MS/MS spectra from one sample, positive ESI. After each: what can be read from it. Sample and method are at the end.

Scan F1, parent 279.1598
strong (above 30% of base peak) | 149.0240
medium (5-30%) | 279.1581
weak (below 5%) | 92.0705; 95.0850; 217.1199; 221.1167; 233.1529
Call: Likely formula C16H22O4 ([M+H]+, ion C16H23O4+). Likely class: Benzene and substituted derivatives. Eluted at 678 s.
Fragment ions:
- m/z 279.1581 C16H23O4+ precursor
- m/z 149.0240 C8H5O3+
Chance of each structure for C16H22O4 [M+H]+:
- Dibutyl phthalate, CCCCOC(=O)c1ccccc1C(=O)OCCCC, p=0.30
- Diisobutyl phthalate, CC(C)COC(=O)c1ccccc1C(=O)OCC(C)C, p=0.11
- MEHP, CCCCC(CC)COC(=O)c1ccccc1C(=O)O, p=0.07
- Octyl hydrogen phthalate, CCCCCCCCOC(=O)c1ccccc1C(=O)O, p=0.05
- not listed, p=0.47

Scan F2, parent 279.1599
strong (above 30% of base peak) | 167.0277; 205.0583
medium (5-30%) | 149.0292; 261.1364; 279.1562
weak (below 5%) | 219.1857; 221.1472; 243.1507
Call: Composition C16H23O4+; not identified further. This scan alone may not settle the call. Some main peaks are unassigned, so the spectrum may be mixed. Eluted at 691 s.

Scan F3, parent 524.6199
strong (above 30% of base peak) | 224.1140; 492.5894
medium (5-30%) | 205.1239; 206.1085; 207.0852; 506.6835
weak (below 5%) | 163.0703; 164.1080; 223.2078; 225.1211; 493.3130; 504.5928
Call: Likely inorganic or metal-containing ion. This scan alone may not settle the call. Eluted at 706 s.

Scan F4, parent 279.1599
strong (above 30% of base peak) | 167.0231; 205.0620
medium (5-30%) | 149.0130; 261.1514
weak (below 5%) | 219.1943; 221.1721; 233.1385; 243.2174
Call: Composition C16H23O4+; not identified further. This scan alone may not settle the call. Some main peaks are unassigned, so the spectrum may be mixed. Eluted at 701 s.

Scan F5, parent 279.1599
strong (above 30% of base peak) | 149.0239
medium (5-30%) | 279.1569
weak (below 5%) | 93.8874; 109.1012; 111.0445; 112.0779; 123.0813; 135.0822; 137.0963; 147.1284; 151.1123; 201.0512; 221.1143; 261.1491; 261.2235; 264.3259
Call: Likely formula C16H22O4 ([M+H]+, ion C16H23O4+). Likely class: Benzene and substituted derivatives. Eluted at 700 s.
Fragment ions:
- m/z 279.1569 C16H23O4+ precursor
- m/z 149.0239 C8H5O3+
- m/z 137.0963 C9H13O+
Chance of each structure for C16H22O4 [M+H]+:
- Dibutyl phthalate, CCCCOC(=O)c1ccccc1C(=O)OCCCC, p=0.30
- Diisobutyl phthalate, CC(C)COC(=O)c1ccccc1C(=O)OCC(C)C, p=0.07
- MEHP, CCCCC(CC)COC(=O)c1ccccc1C(=O)O, p=0.05
- not listed, p=0.58

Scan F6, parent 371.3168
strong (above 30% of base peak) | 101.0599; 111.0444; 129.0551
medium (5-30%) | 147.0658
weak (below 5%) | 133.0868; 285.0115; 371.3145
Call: [M+H]+ of C22H42O4, probably Di(2-ethylhexyl) adipate, CCCCC(CC)COC(=O)CCCCC(=O)OCC(CC)CCCC. Likely class: Fatty Acyls. Eluted at 709 s.
Fragment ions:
- m/z 371.3145 C22H43O4+ precursor
- m/z 147.0658 C6H11O4+
- m/z 129.0551 C6H9O3+
- m/z 111.0444 C6H7O2+
- m/z 101.0599 C5H9O2+
Chance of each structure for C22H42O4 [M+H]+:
- Di(2-ethylhexyl) adipate, CCCCC(CC)COC(=O)CCCCC(=O)OCC(CC)CCCC, p=0.76
- Dioctyl adipate, CCCCCCCCOC(=O)CCCCC(=O)OCCCCCCCC, p=0.07
- not listed, p=0.17

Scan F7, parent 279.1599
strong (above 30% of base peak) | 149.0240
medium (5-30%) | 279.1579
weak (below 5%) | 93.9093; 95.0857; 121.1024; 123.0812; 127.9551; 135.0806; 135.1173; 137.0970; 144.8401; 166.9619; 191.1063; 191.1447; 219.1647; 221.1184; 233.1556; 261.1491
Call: Likely formula C16H22O4 ([M+H]+, ion C16H23O4+). Likely class: Benzene and substituted derivatives. Eluted at 690 s.
Fragment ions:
- m/z 279.1579 C16H23O4+ precursor
- m/z 149.0240 C8H5O3+
Chance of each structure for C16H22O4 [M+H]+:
- Dibutyl phthalate, CCCCOC(=O)c1ccccc1C(=O)OCCCC, p=0.30
- Diisobutyl phthalate, CC(C)COC(=O)c1ccccc1C(=O)OCC(C)C, p=0.07
- MEHP, CCCCC(CC)COC(=O)c1ccccc1C(=O)O, p=0.05
- not listed, p=0.58

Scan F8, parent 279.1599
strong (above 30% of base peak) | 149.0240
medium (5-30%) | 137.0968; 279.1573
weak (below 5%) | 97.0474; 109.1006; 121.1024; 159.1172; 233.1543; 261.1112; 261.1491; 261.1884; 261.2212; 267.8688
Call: Tentatively Dibutyl phthalate, CCCCOC(=O)c1ccccc1C(=O)OCCCC or a related isomer (C16H22O4, [M+H]+). Likely class: Benzene and substituted derivatives. Eluted at 668 s.
Fragment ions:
- m/z 279.1573 C16H23O4+ precursor
- m/z 261.1491 C16H21O3+ (loss of H2O)
- m/z 149.0240 C8H5O3+
- m/z 137.0968 C9H13O+
Chance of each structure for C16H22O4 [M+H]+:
- Dibutyl phthalate, CCCCOC(=O)c1ccccc1C(=O)OCCCC, p=0.50
- Diisobutyl phthalate, CC(C)COC(=O)c1ccccc1C(=O)OCC(C)C, p=0.07
- MEHP, CCCCC(CC)COC(=O)c1ccccc1C(=O)O, p=0.05
- not listed, p=0.38

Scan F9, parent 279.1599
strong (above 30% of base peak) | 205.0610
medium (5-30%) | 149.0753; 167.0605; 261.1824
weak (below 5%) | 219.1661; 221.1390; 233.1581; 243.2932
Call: Composition C16H23O4+; not identified further. This scan alone may not settle the call. Some main peaks are unassigned, so the spectrum may be mixed. Eluted at 669 s.

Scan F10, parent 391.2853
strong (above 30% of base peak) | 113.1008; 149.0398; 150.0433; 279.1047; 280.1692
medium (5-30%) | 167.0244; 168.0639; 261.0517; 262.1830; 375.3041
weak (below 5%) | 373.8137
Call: Best ion formula, uncertain: C24H39O4+. Eluted at 690 s.

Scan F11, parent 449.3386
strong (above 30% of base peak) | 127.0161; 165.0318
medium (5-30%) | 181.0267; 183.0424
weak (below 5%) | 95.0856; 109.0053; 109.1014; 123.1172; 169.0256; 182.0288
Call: Best ion formula, uncertain: C26H45N2O4+. This scan alone may not settle the call. Some main peaks are unassigned, so the spectrum may be mixed. Eluted at 672 s.

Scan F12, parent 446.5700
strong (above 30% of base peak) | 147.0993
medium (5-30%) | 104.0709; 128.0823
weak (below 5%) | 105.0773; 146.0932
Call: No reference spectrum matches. No confident formula. Fragments with one fitting formula: 128.0823 C5H10N3O+, 104.0709 C4H10NO2+. Eluted at 701 s.

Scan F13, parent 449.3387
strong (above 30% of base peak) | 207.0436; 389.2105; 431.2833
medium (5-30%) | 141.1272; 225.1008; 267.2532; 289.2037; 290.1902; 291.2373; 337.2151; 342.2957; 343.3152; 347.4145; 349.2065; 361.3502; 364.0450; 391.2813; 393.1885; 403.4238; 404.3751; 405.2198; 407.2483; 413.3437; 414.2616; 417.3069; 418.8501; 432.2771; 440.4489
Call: Best ion formula, uncertain: C26H45N2O4+. This scan alone may not settle the call. Eluted at 685 s.

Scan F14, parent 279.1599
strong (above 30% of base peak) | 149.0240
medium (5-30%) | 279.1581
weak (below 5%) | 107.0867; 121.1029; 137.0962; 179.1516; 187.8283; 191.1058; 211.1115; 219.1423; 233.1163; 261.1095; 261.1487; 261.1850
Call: Tentatively Dibutyl phthalate, CCCCOC(=O)c1ccccc1C(=O)OCCCC or a related isomer (C16H22O4, [M+H]+). Likely class: Benzene and substituted derivatives. Eluted at 712 s.
Fragment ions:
- m/z 279.1581 C16H23O4+ precursor
- m/z 149.0240 C8H5O3+
Chance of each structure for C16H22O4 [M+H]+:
- Dibutyl phthalate, CCCCOC(=O)c1ccccc1C(=O)OCCCC, p=0.50
- Diisobutyl phthalate, CC(C)COC(=O)c1ccccc1C(=O)OCC(C)C, p=0.07
- MEHP, CCCCC(CC)COC(=O)c1ccccc1C(=O)O, p=0.05
- not listed, p=0.38

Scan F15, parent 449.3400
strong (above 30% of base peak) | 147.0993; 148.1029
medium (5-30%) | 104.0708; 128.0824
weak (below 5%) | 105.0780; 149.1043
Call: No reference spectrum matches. No confident formula. Fragments with one fitting formula: 128.0824 C5H10N3O+, 104.0708 C4H10NO2+. Eluted at 695 s.

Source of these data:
Instrument: LTQ Velos ETD
Preparation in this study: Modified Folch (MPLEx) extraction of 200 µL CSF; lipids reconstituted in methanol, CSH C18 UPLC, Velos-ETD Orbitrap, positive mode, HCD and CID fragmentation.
Run type: pooled QC
Method: lipidomics LC-MS/MS positive mode
Project: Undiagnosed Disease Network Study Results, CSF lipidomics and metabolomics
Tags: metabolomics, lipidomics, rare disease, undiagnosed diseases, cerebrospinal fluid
